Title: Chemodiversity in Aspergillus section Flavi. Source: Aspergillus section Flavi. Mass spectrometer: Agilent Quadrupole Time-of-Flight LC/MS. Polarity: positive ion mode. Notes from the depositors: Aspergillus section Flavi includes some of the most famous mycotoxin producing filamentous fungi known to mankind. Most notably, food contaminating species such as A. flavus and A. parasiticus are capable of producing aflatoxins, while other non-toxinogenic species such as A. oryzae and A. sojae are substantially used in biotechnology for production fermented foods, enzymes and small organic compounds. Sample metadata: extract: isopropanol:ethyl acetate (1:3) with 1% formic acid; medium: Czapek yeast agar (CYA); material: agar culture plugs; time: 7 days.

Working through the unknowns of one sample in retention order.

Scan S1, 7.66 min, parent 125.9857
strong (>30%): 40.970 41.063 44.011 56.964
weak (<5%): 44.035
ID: Likely inorganic or metal-containing ion. This scan alone may not settle the call. Estimated probability 0.78.

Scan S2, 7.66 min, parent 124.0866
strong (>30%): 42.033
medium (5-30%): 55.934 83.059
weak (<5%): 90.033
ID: C6H10N3+; most likely C6H9N3 as [M+H]+. No structure assigned. This scan alone may not settle the call. Estimated probability 0.93.
Peaks:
  42.033: C2H4N+
Candidates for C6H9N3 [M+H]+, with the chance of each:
  2,4,6-trimethyl-1,3,5-triazine, Cc1nc(C)nc(C)n1 14%
  Cyanomethine, Cc1cc(N)nc(C)n1 8%
  2,5-dimethylpyrimidin-4-amine, Cc1ncc(C)c(N)n1 3%
  not listed 75%

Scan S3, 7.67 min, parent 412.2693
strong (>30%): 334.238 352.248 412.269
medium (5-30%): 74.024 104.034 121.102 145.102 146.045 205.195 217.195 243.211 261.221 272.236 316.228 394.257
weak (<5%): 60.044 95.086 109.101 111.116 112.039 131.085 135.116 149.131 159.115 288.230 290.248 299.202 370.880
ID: C22H38NO6+; most likely C22H37NO6 as [M+H]+. No structure assigned. Estimated probability 0.88.
Peaks:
  60.044: C2H6NO+
  74.024: C2H4NO2+
  95.086: C7H11+
  104.034: C3H6NO3+
  112.039: C5H6NO2+
  121.102: C9H13+
  131.085: C10H11+
  135.116: C10H15+
  146.045: C5H8NO4+
  205.195: C15H25+
  217.195: C16H25+
  261.221: C18H29O+
  272.236: C19H30N+
  288.230: C19H30NO+
  334.238: C20H32NO3+
  352.248: C20H34NO4+
  394.257: C22H36NO5+
  412.269: C22H38NO6+ (precursor)

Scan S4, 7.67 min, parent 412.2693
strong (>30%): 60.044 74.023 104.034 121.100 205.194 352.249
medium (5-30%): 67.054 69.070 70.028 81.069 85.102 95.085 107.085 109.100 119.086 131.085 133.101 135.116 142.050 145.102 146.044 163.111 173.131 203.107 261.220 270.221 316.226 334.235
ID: C22H38NO6+; most likely C22H37NO6 as [M+H]+. No structure assigned. Estimated probability 0.79.
Peaks:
  60.044: C2H6NO+
  67.054: C5H7+
  69.070: C5H9+
  70.028: C3H4NO+
  74.023: C2H4NO2+
  81.069: C6H9+
  85.102: C6H13+
  95.085: C7H11+
  104.034: C3H6NO3+
  107.085: C8H11+
  109.100: C8H13+
  119.086: C9H11+
  121.100: C9H13+
  131.085: C10H11+
  133.101: C10H13+
  135.116: C10H15+
  142.050: C6H8NO3+
  145.102: C11H13+
  146.044: C5H8NO4+
  163.111: C11H15O+
  203.107: C13H15O2+
  205.194: C15H25+
  261.220: C18H29O+
  270.221: C19H28N+
  316.226: C20H30NO2+
  334.235: C20H32NO3+
  352.249: C20H34NO4+

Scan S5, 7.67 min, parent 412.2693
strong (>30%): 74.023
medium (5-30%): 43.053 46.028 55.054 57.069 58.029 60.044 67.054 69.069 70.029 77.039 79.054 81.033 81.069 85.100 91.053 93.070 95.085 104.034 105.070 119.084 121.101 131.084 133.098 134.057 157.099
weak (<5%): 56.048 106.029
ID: Best ion formula, uncertain: C22H38NO6+. This scan alone may not settle the call. Estimated probability 0.78.
Peaks:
  55.054: C4H7+
  57.069: C4H9+
  67.054: C5H7+
  77.039: C6H5+
  79.054: C6H7+
  81.033: C5H5O+
  81.069: C6H9+
  91.053: C7H7+
  93.070: C7H9+
  95.085: C7H11+
  105.070: C8H9+
  121.101: C9H13+
  131.084: C10H11+

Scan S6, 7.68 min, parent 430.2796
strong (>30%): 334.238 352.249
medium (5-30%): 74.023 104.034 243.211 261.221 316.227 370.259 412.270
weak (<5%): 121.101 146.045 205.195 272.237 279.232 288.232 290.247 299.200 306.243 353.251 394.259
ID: C22H40NO7+; most likely C22H39NO7 as [M+H]+. No structure assigned.

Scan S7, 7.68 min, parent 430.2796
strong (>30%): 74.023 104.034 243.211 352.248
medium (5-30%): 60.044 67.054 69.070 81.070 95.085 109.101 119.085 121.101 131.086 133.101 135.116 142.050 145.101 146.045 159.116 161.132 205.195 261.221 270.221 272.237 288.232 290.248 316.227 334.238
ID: C22H40NO7+; most likely C22H39NO7 as [M+H]+. No structure assigned. Estimated probability 0.88.
Peaks:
  60.044: C2H6NO+
  67.054: C5H7+
  69.070: C5H9+
  74.023: C2H4NO2+
  81.070: C6H9+
  95.085: C7H11+
  104.034: C3H6NO3+
  109.101: C8H13+
  119.085: C9H11+
  121.101: C9H13+
  131.086: C10H11+
  133.101: C10H13+
  135.116: C10H15+
  142.050: C6H8NO3+
  145.101: C11H13+
  146.045: C5H8NO4+
  159.116: C12H15+
  161.132: C12H17+
  205.195: C15H25+
  261.221: C18H29O+
  270.221: C19H28N+
  272.237: C19H30N+
  288.232: C19H30NO+
  290.248: C19H32NO+
  316.227: C20H30NO2+
  334.238: C20H32NO3+
  352.248: C20H34NO4+

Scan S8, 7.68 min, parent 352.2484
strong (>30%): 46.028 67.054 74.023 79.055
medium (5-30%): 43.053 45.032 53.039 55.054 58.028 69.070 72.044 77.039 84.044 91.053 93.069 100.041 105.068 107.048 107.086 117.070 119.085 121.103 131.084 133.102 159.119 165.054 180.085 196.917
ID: Best ion formula, uncertain: C20H34NO4+. Estimated probability 0.85.
Peaks:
  53.039: C4H5+
  55.054: C4H7+
  67.054: C5H7+
  69.070: C5H9+
  77.039: C6H5+
  79.055: C6H7+
  91.053: C7H7+
  93.069: C7H9+
  107.048: C7H7O+
  107.086: C8H11+
  117.070: C9H9+
  119.085: C9H11+
  131.084: C10H11+
  165.054: C9H9O3+

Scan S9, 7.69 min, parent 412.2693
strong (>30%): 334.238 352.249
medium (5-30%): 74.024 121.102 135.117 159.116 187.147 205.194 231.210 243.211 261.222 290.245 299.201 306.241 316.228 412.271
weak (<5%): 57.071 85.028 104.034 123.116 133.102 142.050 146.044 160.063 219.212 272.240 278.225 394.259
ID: C22H38NO6+; most likely C22H37NO6 as [M+H]+. No structure assigned.

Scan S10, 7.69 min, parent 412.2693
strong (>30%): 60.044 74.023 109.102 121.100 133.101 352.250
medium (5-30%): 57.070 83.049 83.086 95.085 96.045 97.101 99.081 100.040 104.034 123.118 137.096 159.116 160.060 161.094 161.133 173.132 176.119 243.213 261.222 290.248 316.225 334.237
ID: Best ion formula, uncertain: C22H38NO6+. Estimated probability 0.77.
Peaks:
  57.070: C4H9+
  83.049: C5H7O+
  83.086: C6H11+
  95.085: C7H11+
  97.101: C7H13+
  99.081: C6H11O+
  121.100: C9H13+
  133.101: C10H13+
  137.096: C9H13O+
  159.116: C12H15+
  160.060: C6H10NO4+
  161.133: C12H17+
  173.132: C13H17+
  176.119: C12H16O+•
  290.248: C19H32NO+
  316.225: C20H30NO2+
  334.237: C20H32NO3+

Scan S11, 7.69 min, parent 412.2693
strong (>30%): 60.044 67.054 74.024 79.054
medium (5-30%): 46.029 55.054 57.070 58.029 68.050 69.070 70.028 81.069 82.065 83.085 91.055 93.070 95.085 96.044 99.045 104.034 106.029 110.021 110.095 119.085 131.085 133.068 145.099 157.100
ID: Best ion formula, uncertain: C22H38NO6+. This scan alone may not settle the call. Estimated probability 0.80.
Peaks:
  55.054: C4H7+
  57.070: C4H9+
  67.054: C5H7+
  69.070: C5H9+
  79.054: C6H7+
  81.069: C6H9+
  83.085: C6H11+
  91.055: C7H7+
  93.070: C7H9+
  95.085: C7H11+
  99.045: C5H7O2+
  119.085: C9H11+
  131.085: C10H11+
  157.100: C12H13+

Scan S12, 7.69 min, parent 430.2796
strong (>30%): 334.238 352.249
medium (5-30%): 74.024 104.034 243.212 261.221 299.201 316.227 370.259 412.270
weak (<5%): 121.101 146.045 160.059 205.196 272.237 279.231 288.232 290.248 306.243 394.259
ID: C22H40NO7+; most likely C22H39NO7 as [M+H]+. No structure assigned.

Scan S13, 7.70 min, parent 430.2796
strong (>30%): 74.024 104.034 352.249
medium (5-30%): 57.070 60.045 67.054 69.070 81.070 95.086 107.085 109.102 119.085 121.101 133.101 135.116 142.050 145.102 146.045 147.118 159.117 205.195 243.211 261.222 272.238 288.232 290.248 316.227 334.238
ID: C22H40NO7+; most likely C22H39NO7 as [M+H]+. No structure assigned. Estimated probability 0.88.
Peaks:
  57.070: C4H9+
  60.045: C2H6NO+
  67.054: C5H7+
  69.070: C5H9+
  74.024: C2H4NO2+
  81.070: C6H9+
  95.086: C7H11+
  104.034: C3H6NO3+
  107.085: C8H11+
  109.102: C8H13+
  119.085: C9H11+
  121.101: C9H13+
  133.101: C10H13+
  135.116: C10H15+
  142.050: C6H8NO3+
  145.102: C11H13+
  146.045: C5H8NO4+
  159.117: C12H15+
  205.195: C15H25+
  272.238: C19H30N+
  288.232: C19H30NO+
  290.248: C19H32NO+
  316.227: C20H30NO2+
  352.249: C20H34NO4+

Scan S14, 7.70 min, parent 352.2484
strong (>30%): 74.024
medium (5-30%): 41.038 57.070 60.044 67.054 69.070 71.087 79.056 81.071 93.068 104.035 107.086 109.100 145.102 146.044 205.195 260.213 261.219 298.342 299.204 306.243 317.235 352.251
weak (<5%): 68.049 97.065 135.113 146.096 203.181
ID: Best ion formula, uncertain: C20H34NO4+. Estimated probability 0.77.
Peaks:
  41.038: C3H5+
  57.070: C4H9+
  60.044: C2H6NO+
  67.054: C5H7+
  68.049: C4H6N+
  69.070: C5H9+
  74.024: C2H4NO2+
  81.071: C6H9+
  97.065: C6H9O+
  107.086: C8H11+
  109.100: C8H13+
  146.044: C5H8NO4+
  146.096: C10H12N+
  205.195: C15H25+
  306.243: C19H32NO2+
  352.251: C20H34NO4+ (precursor)

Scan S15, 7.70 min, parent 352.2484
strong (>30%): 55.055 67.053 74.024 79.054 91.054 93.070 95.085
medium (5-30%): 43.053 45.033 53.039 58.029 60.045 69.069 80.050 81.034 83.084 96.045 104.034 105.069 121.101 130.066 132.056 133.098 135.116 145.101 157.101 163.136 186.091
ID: Best ion formula, uncertain: C20H34NO4+. Estimated probability 0.87.
Peaks:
  43.053: C3H7+
  45.033: C2H5O+
  53.039: C4H5+
  55.055: C4H7+
  58.029: C2H4NO+
  60.045: C2H6NO+
  67.053: C5H7+
  69.069: C5H9+
  74.024: C2H4NO2+
  79.054: C6H7+
  80.050: C5H6N+
  81.034: C5H5O+
  91.054: C7H7+
  93.070: C7H9+
  95.085: C7H11+
  96.045: C5H6NO+
  104.034: C3H6NO3+
  105.069: C8H9+
  121.101: C9H13+
  130.066: C9H8N+
  132.056: C9H8O+•
  135.116: C10H15+
  145.101: C11H13+
  157.101: C12H13+
  186.091: C12H12NO+

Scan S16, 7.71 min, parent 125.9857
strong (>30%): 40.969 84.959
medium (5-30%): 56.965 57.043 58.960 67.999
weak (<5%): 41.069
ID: Likely inorganic or metal-containing ion. Estimated probability 0.80.

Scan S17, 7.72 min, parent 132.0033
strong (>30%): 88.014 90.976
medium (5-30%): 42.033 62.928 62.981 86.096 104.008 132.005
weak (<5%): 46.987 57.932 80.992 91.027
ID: Likely inorganic or metal-containing ion. This scan alone may not settle the call. Estimated probability 0.78.

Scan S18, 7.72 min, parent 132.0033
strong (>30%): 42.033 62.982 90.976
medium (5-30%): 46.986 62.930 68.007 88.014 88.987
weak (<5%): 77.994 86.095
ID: Likely inorganic or metal-containing ion. Estimated probability 0.80.

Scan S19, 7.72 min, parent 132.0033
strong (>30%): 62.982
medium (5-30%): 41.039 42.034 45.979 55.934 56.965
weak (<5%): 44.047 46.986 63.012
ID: Likely inorganic or metal-containing ion. Estimated probability 0.80.
